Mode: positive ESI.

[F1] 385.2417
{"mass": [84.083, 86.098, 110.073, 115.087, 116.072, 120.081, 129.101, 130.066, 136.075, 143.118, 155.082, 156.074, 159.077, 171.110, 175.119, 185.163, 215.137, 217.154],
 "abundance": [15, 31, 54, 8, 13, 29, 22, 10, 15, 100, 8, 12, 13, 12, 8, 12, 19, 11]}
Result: Fragments: 217.154 C10H21N2O3+, 159.077 C6H11N2O3+, 143.118 C7H15N2O+, 120.081 C8H10N+. Ion formula probably C18H33N4O5+. Observed at 3.3 min.

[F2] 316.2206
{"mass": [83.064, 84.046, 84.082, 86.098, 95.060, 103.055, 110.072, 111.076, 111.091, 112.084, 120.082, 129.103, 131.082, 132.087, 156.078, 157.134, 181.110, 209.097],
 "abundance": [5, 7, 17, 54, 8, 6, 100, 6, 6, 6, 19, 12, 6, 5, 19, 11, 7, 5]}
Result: Ion formula probably C15H30N3O4+. A better scan would help confirm this. Observed at 3.3 min.

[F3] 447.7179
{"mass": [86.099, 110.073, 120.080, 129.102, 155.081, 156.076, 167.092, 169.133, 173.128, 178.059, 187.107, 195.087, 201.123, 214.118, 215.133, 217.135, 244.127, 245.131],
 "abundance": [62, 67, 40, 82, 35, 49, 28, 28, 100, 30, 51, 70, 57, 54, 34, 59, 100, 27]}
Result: Small ions: 173.128 C8H17N2O2+, 156.076 C6H10N3O2+, 120.080 C8H10N+. Often a marker: 120.080 (phenylalanine immonium); isomers are possible. Observed at 3.4 min.

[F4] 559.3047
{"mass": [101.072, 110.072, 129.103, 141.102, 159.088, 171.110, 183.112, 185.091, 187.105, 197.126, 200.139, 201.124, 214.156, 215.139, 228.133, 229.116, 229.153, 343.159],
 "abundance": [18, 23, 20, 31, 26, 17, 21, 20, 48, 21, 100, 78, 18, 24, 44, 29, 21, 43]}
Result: C24H43N6O9+; most likely C24H42N6O9 as [M+H]+. No structure assigned. A better scan would help confirm this. Observed at 3.3 min.
Possible structures for C24H42N6O9 [M+H]+ (probability): 0.12 CC(C)CC(NC(=O)C(N)CC(N)=O)C(=O)NC(CC(=O)O)C(=O)NC(C(=O)NC(C(=O)O)C(C)C)C(C)C (in silico) | 0.88 something else

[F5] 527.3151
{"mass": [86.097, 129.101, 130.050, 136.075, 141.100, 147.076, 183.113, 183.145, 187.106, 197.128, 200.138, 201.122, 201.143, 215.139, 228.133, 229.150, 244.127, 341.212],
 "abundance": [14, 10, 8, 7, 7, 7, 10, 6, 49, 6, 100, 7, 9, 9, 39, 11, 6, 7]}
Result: Assigned ions: 215.139 C10H19N2O3+, 183.113 C9H15N2O2+, 130.050 C5H8NO3+. Ion formula probably C24H43N6O7+. Observed at 3.4 min.

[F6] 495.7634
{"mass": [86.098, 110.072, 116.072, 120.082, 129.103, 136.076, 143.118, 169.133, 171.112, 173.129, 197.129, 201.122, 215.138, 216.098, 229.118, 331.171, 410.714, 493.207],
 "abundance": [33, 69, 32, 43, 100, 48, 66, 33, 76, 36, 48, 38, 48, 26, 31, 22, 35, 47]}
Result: Small ions: 136.076 C8H10NO+. Often a marker: 136.076 (tyrosine immonium); isomers are possible. Observed at 3.5 min.

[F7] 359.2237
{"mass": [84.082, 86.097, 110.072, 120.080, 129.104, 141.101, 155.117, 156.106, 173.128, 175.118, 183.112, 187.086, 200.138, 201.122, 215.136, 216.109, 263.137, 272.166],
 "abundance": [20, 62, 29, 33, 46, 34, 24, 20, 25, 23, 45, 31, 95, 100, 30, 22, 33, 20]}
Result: Small ions: 120.080 C8H10N+. Often a marker: 120.080 (phenylalanine immonium); isomers are possible. Observed at 3.4 min.

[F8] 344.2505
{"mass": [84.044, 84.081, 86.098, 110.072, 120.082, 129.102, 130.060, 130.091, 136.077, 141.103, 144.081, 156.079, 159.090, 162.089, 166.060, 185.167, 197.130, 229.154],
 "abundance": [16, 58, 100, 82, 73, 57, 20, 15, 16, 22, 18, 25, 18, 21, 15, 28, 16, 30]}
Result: Ion formula probably C17H34N3O4+. A better scan would help confirm this. Observed at 3.5 min.

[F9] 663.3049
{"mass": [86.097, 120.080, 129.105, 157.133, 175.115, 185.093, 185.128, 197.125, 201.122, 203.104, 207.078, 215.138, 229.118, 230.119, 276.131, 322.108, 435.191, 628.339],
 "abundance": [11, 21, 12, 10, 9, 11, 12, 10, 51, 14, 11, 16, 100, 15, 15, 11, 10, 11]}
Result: Small ions: 120.080 C8H10N+, 86.097 C5H12N+. Often a marker: 120.080 (phenylalanine immonium); isomers are possible. Observed at 3.4 min.

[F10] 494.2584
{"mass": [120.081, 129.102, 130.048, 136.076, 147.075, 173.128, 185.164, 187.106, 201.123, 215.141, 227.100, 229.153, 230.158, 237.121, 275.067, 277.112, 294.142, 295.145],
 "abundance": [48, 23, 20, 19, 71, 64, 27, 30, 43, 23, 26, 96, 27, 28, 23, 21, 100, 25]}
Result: C23H36N5O7+; most likely C23H35N5O7 as [M+H]+. No structure assigned. Class: Polypeptides. A better scan would help confirm this. Observed at 3.4 min.
Possible structures for C23H35N5O7 [M+H]+ (probability): 0.06 CCC(C)C(NC(=O)C(N)CO)C(=O)NC(Cc1ccccc1)C(=O)NC(CCC(N)=O)C(=O)O (in silico) | 0.04 CC(C)CC(NC(=O)C(N)CO)C(=O)NC(Cc1ccccc1)C(=O)NC(CCC(N)=O)C(=O)O (in silico) | 0.90 something else

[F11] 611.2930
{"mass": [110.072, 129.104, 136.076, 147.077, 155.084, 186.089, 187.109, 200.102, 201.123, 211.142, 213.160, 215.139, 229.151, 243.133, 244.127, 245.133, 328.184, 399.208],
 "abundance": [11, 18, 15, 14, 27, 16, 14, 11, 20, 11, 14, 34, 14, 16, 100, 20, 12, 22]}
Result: Small ions: 136.076 C8H10NO+. Observed at 3.5 min.

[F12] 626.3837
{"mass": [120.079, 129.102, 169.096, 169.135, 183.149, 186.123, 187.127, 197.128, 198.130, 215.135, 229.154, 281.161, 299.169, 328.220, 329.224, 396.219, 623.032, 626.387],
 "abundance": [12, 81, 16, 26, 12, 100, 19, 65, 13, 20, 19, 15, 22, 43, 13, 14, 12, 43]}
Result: Fragments: 328.220 C11H30N5O6+, 299.169 C12H27O8+, 197.128 C10H17N2O2+, 186.123 C8H16N3O2+. C29H52N7O8+; most likely C29H51N7O8 as [M+H]+. No structure assigned. Observed at 3.3 min.

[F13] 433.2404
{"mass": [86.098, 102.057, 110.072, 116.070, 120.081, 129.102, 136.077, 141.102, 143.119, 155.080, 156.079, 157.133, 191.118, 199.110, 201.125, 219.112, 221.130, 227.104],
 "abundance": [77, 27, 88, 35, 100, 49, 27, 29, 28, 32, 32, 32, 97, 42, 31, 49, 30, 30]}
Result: Small ions: 143.119 C7H15N2O+, 120.081 C8H10N+, 116.070 C5H10NO2+. Often a marker: 120.081 (phenylalanine immonium); isomers are possible. Observed at 3.4 min.

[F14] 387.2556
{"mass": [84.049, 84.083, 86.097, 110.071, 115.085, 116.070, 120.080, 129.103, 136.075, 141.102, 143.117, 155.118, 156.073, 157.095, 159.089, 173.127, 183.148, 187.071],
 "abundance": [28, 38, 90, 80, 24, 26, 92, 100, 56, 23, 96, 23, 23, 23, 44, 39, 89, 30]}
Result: Small ions: 141.102 C7H13N2O+, 120.080 C8H10N+, 110.071 C5H8N3+. Often a marker: 120.080 (phenylalanine immonium), 110.071 (histidine immonium); isomers are possible. Observed at 3.3 min.

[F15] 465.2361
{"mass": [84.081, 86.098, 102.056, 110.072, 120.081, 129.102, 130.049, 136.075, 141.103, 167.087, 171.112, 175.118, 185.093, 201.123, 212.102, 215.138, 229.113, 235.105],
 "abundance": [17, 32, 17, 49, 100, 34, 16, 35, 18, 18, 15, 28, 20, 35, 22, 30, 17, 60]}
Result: Small ions: 141.103 C7H13N2O+, 120.081 C8H10N+, 84.081 C5H10N+. Often a marker: 120.081 (phenylalanine immonium), 84.081 (lysine or pipecolate immonium); isomers are possible. Observed at 3.4 min.

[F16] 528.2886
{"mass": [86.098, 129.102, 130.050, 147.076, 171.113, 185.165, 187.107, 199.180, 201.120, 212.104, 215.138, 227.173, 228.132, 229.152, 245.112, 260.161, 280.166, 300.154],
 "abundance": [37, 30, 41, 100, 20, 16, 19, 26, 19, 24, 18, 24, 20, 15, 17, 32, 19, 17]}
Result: Small ions: 147.076 C5H11N2O3+, 130.050 C5H8NO3+. Observed at 3.4 min.

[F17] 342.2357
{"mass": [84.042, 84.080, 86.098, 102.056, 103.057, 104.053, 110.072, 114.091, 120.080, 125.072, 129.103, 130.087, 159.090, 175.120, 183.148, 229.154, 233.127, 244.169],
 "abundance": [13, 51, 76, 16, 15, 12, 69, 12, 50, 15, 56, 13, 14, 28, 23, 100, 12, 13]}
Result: C17H32N3O4+; most likely C17H31N3O4 as [M+H]+. No structure assigned. A better scan would help confirm this. Observed at 3.4 min.
Possible structures for C17H31N3O4 [M+H]+ (probability): 0.17 diprotin A, CCC(C)C(N)C(=O)N1CCCC1C(=O)NC(C(=O)O)C(C)CC | 0.04 Ile-Leu-Pro, CCC(C)C(N)C(=O)NC(CC(C)C)C(=O)N1CCCC1C(=O)O | 0.04 Leu-Pro-Ile, CCC(C)C(NC(=O)C1CCCN1C(=O)C(N)CC(C)C)C(=O)O | 0.04 Leu-Leu-Pro, CC(C)CC(N)C(=O)NC(CC(C)C)C(=O)N1CCCC1C(=O)O | 0.04 Ile-Pro-Leu, CCC(C)C(N)C(=O)N1CCCC1C(=O)NC(CC(C)C)C(=O)O | 0.67 something else

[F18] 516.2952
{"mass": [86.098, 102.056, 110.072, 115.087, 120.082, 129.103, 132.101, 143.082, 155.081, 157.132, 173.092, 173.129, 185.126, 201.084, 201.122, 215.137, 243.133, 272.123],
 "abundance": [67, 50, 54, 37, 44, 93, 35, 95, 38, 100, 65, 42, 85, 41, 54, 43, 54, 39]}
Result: Small ions: 115.087 C5H11N2O+. Observed at 3.4 min.

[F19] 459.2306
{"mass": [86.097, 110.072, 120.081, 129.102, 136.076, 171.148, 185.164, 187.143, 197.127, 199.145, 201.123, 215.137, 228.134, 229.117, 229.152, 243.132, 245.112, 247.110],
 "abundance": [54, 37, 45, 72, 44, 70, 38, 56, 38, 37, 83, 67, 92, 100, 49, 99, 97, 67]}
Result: Small ions: 136.076 C8H10NO+, 120.081 C8H10N+, 86.097 C5H12N+. Often a marker: 136.076 (tyrosine immonium), 120.081 (phenylalanine immonium), 86.097 (leucine or isoleucine immonium); isomers are possible. Observed at 3.4 min.

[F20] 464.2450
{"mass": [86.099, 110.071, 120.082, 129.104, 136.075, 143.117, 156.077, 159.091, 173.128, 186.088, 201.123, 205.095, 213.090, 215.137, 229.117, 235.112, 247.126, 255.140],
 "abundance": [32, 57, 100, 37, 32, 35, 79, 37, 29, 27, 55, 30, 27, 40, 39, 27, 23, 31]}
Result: Small ions: 159.091 C10H11N2+, 156.077 C6H10N3O2+, 120.082 C8H10N+, 110.071 C5H8N3+. Often a marker: 159.091 (tryptophan immonium), 120.082 (phenylalanine immonium), 110.071 (histidine immonium); isomers are possible. Observed at 3.5 min.

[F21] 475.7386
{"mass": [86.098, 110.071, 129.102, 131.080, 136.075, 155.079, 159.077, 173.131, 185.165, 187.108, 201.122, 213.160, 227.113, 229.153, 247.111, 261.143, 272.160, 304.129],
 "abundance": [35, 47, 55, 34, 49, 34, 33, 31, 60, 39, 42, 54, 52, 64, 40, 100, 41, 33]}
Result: Small ions: 159.077 C6H11N2O3+. Observed at 3.3 min.

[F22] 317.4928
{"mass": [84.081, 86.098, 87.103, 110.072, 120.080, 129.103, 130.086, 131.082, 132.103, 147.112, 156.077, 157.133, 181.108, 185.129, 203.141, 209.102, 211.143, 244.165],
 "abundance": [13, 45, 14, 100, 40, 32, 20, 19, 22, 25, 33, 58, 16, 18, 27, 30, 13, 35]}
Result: Small ions: 84.081 C5H10N+. Observed at 3.3 min.

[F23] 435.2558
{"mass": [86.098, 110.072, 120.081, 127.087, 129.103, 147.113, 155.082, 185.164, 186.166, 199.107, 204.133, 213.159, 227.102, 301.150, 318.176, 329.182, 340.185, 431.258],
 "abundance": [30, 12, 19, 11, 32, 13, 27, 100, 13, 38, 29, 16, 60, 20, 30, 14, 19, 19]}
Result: Small ions: 155.082 C7H11N2O2+, 147.113 C6H15N2O2+, 127.087 C6H11N2O+, 120.081 C8H10N+. Often a marker: 120.081 (phenylalanine immonium); isomers are possible. Observed at 3.3 min.

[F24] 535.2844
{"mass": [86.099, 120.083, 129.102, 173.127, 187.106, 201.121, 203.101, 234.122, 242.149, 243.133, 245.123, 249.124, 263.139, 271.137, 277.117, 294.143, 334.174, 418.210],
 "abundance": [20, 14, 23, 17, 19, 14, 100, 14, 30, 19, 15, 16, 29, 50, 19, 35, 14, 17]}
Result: C25H39N6O7+; most likely C25H38N6O7 as [M+H]+. No structure assigned. A better scan would help confirm this. Observed at 3.5 min.

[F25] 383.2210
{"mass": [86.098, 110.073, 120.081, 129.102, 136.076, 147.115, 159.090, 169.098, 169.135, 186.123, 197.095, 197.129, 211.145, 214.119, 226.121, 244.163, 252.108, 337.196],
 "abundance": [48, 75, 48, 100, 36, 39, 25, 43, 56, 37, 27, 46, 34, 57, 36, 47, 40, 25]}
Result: Small ions: 136.076 C8H10NO+, 120.081 C8H10N+. Often a marker: 136.076 (tyrosine immonium), 120.081 (phenylalanine immonium); isomers are possible. Observed at 3.5 min.

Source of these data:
Source: Mus musculus
MS platform: maXis 4G
Preparation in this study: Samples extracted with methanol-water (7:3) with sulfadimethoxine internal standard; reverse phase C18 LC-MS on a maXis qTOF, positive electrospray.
Material: duodenum
Treatment: vehicle
Extract: methanol-water (7:3)
Project: Bile acids gavage experiment
